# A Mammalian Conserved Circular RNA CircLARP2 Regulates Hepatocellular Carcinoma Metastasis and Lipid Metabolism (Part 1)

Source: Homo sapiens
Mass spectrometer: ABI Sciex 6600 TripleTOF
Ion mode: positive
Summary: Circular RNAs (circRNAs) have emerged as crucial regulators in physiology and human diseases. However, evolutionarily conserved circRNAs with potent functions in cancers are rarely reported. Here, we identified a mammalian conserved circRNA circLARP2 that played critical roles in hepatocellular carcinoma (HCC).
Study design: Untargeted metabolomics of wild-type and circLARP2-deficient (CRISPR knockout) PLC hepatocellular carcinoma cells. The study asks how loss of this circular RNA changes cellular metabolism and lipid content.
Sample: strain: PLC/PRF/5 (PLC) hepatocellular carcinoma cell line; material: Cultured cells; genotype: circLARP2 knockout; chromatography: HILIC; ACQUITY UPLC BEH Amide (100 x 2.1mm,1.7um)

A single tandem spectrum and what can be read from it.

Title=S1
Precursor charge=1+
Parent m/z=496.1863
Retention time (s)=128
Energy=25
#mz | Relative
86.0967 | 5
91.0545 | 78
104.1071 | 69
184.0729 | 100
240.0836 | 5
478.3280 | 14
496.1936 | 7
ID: Low-mass fragments fit 104.1071 C5H14NO+, 91.0545 C7H7+. Formula: undetermined. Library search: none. The spectrum may be mixed.
